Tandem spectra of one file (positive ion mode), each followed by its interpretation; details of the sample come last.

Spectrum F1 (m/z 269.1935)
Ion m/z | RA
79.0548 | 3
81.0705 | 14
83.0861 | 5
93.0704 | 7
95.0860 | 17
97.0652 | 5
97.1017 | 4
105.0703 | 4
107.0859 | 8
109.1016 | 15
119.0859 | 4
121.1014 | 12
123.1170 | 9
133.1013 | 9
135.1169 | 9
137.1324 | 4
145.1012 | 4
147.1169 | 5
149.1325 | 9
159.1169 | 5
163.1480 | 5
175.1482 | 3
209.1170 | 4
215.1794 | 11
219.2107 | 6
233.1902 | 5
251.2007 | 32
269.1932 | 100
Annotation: Fragments with one fitting formula: 149.1325 C11H17+, 135.1169 C10H15+, 123.1170 C9H15+, 121.1014 C9H13+, 109.1016 C8H13+, 107.0859 C8H11+, 95.0860 C7H11+, 81.0705 C6H9+. Retention 10.0 min.

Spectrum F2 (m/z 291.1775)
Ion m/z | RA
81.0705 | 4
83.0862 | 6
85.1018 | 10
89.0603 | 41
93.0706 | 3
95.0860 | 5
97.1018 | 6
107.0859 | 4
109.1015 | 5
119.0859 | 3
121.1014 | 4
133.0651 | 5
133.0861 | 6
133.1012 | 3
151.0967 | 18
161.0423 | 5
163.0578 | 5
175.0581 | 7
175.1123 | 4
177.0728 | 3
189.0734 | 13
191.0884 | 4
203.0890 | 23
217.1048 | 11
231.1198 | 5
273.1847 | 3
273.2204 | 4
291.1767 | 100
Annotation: Fragments with one fitting formula: 151.0967 C6H15O4+, 109.1015 C8H13+, 107.0859 C8H11+, 97.1018 C7H13+, 95.0860 C7H11+, 89.0603 C4H9O2+, 85.1018 C6H13+, 83.0862 C6H11+. Retention 10.2 min.

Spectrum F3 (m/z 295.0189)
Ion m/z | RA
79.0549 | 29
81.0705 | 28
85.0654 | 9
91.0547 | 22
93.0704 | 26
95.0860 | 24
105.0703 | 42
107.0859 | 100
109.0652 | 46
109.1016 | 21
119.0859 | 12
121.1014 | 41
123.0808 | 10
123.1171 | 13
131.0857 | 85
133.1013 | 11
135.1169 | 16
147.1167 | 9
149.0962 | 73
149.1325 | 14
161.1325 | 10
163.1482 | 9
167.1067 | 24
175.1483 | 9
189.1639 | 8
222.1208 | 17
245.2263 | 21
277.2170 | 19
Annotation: Fragments with one fitting formula: 93.0704 C7H9+, 91.0547 C7H7+, 85.0654 C5H9O+, 81.0705 C6H9+, 79.0549 C6H7+. Retention 10.4 min.

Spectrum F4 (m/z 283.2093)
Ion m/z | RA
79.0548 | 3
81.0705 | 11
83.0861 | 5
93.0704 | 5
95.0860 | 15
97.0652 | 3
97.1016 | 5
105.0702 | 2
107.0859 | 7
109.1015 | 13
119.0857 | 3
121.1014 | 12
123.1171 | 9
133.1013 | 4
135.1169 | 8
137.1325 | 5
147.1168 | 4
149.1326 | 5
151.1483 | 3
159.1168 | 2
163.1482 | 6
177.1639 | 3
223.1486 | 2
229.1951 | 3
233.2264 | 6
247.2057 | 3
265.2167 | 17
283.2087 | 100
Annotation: Fragments with one fitting formula: 163.1482 C12H19+, 135.1169 C10H15+, 123.1171 C9H15+, 121.1014 C9H13+, 109.1015 C8H13+, 107.0859 C8H11+, 95.0860 C7H11+, 81.0705 C6H9+. Retention 10.4 min.

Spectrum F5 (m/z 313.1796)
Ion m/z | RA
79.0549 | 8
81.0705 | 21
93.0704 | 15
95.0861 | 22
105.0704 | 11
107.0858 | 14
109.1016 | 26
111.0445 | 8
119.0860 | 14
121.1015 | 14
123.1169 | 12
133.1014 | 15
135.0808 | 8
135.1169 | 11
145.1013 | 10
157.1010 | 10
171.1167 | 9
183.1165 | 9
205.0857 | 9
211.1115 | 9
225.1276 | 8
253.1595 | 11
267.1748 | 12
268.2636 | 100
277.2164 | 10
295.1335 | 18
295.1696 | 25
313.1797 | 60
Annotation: Neutral losses: H2O to 295.1696, CH2O2 to 267.1748, C2H4O2 to 253.1595. Assigned ions: 295.1696 C20H23O2+, 109.1016 C8H13+, 95.0861 C7H11+, 81.0705 C6H9+. Composition C20H25O3+; not identified further. Estimated probability 1.00. Retention 9.7 min.

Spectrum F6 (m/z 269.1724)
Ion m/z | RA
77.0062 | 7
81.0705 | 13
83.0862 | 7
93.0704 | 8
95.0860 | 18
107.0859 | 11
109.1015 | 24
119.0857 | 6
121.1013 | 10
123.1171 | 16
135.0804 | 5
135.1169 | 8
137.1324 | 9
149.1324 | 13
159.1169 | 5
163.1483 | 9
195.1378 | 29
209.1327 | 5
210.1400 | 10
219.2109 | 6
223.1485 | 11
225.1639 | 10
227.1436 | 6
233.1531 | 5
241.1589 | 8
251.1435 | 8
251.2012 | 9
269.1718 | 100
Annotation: Neutral losses: 2 H2O to 233.1531. Fragments with one fitting formula: 83.0862 C6H11+. Retention 9.8 min.

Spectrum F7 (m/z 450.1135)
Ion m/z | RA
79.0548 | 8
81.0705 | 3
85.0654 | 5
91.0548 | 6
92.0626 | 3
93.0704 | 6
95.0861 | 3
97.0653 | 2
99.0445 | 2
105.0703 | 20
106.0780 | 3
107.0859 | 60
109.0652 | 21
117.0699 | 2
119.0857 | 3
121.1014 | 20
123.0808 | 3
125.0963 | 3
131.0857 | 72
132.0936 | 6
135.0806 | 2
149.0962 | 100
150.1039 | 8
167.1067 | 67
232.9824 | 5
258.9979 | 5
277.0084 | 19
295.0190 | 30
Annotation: Fragments with one fitting formula: 149.0962 C10H13O+, 131.0857 C10H11+, 121.1014 C9H13+, 109.0652 C7H9O+, 107.0859 C8H11+, 105.0703 C8H9+, 93.0704 C7H9+, 79.0548 C6H7+. Retention 10.3 min.

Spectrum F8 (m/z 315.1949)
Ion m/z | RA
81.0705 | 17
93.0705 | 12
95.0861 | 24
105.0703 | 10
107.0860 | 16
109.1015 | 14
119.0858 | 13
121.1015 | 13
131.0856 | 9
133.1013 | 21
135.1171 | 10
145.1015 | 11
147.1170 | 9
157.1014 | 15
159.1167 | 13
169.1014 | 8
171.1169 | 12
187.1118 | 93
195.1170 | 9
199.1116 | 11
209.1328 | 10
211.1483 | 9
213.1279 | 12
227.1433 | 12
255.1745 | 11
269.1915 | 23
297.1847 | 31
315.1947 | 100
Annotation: Neutral losses: H2O to 297.1847, CH2O2 to 269.1915, C2H4O2 to 255.1745. [M+H]+ of C20H26O3; a weak lead is CC(C)c1ccc2c(c1)C(=O)CC1C(C)(C(=O)O)CCCC21C or something close to it. Likely class: Prenol lipids. Estimated probability 0.57. Retention 10.1 min.
Possible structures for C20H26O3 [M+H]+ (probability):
  CC(C)c1ccc2c(c1)C(=O)CC1C(C)(C(=O)O)CCCC21C (0.46)
  CC(C)c1ccc2c(c1)C(=O)CC1C(C)(OC=O)CCCC21C (0.08)
  12-Oxograndiflorenic acid, C=C1CC23CCC4C(C)(C(=O)O)CCCC4(C)C2=CC(=O)C1C3 (0.06)
  CC(C)c1ccc2c(c1)CC(=O)C1C(C)(C(=O)O)CCCC21C (0.05)
  CC(C)c1ccc2c(c1)C(=O)CC1(C)C(C(=O)O)CCCC21C (0.04)
  not listed (0.31)

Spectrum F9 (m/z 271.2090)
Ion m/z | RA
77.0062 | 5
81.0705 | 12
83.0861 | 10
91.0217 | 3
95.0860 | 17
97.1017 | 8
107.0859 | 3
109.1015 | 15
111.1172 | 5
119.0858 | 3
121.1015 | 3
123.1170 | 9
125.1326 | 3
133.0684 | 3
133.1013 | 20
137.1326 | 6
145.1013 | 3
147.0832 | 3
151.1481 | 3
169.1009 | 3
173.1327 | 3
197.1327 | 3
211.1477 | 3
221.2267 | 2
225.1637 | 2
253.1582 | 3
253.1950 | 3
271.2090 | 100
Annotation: Likely formula C16H30OS ([M+H]+, ion C16H31OS+). Estimated probability 0.83. Retention 10.4 min.

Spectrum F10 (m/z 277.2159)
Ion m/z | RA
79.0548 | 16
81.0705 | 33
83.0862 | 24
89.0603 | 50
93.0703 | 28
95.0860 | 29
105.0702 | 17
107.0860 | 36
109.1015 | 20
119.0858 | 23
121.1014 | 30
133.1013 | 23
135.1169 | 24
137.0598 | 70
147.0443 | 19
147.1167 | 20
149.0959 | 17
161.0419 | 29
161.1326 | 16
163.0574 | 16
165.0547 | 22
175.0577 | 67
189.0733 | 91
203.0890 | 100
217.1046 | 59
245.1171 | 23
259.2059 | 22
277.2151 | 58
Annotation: Neutral losses: H2O to 259.2059. Composition C18H29O2+; not identified further. Estimated probability 1.00. Retention 10.0 min.

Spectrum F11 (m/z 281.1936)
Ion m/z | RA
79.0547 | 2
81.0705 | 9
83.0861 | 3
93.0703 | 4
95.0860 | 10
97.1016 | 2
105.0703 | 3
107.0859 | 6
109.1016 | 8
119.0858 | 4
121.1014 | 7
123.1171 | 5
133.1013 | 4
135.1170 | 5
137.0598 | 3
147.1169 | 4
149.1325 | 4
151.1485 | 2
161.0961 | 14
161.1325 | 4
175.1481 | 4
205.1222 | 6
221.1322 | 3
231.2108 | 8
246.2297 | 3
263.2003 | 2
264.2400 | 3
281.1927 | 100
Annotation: Fragments with one fitting formula: 135.1170 C10H15+, 133.1013 C10H13+, 123.1171 C9H15+, 121.1014 C9H13+, 109.1016 C8H13+, 107.0859 C8H11+, 95.0860 C7H11+, 81.0705 C6H9+. Ranked ion formulas (unconfirmed): C17H29OS+, score 0.12. Retention 10.1 min.

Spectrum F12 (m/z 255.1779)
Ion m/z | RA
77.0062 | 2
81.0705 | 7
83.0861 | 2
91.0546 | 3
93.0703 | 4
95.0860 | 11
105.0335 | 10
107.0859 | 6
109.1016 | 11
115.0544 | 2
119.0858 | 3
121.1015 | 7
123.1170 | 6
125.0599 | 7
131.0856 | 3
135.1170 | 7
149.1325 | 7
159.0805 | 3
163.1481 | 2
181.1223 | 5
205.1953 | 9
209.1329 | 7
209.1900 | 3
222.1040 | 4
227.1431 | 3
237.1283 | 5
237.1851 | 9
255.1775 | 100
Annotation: Best ion formula, uncertain: C15H27OS+. This scan alone may not settle the call. Estimated probability 0.72. Retention 9.8 min.

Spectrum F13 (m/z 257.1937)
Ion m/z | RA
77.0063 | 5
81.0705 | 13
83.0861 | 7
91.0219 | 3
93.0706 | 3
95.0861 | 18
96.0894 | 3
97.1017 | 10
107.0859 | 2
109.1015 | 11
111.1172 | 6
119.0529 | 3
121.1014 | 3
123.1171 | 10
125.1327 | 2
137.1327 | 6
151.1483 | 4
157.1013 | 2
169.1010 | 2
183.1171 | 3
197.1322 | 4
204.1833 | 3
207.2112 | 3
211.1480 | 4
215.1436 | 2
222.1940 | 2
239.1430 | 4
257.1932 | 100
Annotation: Likely formula C15H28OS ([M+H]+, ion C15H29OS+). Estimated probability 0.86. Retention 10.0 min.

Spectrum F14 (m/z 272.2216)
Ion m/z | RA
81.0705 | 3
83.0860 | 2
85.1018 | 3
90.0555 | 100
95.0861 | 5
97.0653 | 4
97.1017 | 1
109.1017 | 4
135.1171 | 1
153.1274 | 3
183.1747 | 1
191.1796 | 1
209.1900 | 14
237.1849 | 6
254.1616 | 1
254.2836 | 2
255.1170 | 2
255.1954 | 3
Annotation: [M+H]+ of C15H29NO3; probably 2-(dodecanoylamino)propanoic acid, CCCCCCCCCCCC(=O)NC(C)C(=O)O or a near isomer. Likely class: Carboxylic acids and derivatives. Estimated probability 0.80. Retention 10.1 min.
Possible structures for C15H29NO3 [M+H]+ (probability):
  2-(dodecanoylamino)propanoic acid, CCCCCCCCCCCC(=O)NC(C)C(=O)O (0.40)
  N-Dodecanoyl-N-methylglycine, CCCCCCCCCCCC(=O)N(C)CC(=O)O (0.17)
  not listed (0.43)

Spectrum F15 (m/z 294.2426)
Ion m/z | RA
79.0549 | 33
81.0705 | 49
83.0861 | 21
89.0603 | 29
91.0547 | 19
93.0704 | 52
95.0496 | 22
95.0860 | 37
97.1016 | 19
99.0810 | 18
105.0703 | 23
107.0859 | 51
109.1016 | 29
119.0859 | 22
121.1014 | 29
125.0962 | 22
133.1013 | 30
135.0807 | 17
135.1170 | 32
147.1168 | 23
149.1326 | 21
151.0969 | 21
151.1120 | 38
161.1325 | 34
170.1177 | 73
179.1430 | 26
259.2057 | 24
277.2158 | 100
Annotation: Neutral losses: H2O + NH3 to 259.2057. Peaks explained: 170.1177 C9H16NO2+, 107.0859 C8H11+, 93.0704 C7H9+, 81.0705 C6H9+. Composition C18H32NO2+; not identified further. Estimated probability 0.93. Retention 10.0 min.

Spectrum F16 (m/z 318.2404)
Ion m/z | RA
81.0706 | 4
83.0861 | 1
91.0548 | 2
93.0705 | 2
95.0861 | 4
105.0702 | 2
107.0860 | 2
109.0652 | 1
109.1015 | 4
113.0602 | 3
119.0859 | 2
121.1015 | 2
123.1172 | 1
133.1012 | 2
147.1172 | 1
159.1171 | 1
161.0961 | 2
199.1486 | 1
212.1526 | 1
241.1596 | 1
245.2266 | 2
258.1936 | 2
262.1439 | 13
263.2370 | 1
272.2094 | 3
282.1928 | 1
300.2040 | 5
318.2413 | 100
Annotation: Composition C18H33NNaO2+; not identified further. This ion alone may not settle the call. Estimated probability 0.98. Retention 10.3 min.

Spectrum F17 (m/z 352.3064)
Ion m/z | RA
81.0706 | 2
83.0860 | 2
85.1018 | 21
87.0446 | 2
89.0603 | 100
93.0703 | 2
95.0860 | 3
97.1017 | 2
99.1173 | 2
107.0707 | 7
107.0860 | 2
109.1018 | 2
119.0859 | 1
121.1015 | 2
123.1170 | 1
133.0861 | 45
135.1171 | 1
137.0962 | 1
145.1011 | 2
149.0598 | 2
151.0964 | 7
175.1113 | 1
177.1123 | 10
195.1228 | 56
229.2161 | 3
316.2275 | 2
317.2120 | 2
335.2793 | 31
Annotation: Fragments with one fitting formula: 133.0861 C6H13O3+, 107.0707 C4H11O3+, 89.0603 C4H9O2+, 85.1018 C6H13+. Retention 10.3 min.

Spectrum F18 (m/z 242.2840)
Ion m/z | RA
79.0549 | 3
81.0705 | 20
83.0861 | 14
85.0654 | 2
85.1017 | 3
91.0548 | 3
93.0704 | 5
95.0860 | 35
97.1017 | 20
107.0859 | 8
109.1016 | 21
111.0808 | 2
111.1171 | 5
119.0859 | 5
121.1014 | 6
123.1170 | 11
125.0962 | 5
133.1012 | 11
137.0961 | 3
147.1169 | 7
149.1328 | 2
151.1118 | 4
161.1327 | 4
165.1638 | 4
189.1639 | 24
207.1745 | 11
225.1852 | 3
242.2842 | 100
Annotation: Best ion formula, uncertain: C16H36N+. Retention 9.7 min.

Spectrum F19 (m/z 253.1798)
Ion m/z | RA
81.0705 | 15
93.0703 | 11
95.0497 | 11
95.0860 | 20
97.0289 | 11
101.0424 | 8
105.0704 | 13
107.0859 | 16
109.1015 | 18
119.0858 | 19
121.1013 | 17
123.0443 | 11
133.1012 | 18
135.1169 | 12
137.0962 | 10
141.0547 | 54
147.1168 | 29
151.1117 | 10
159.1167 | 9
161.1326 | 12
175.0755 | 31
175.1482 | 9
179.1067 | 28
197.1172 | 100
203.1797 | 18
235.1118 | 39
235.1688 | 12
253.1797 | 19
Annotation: Neutral losses: C4H8 to 197.1172. Likely formula C15H24O3 ([M+H]+, ion C15H25O3+). Estimated probability 0.87. Retention 9.8 min.

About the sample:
Source given for the study: environmental samples
Acquired on: Q Exactive
Preparation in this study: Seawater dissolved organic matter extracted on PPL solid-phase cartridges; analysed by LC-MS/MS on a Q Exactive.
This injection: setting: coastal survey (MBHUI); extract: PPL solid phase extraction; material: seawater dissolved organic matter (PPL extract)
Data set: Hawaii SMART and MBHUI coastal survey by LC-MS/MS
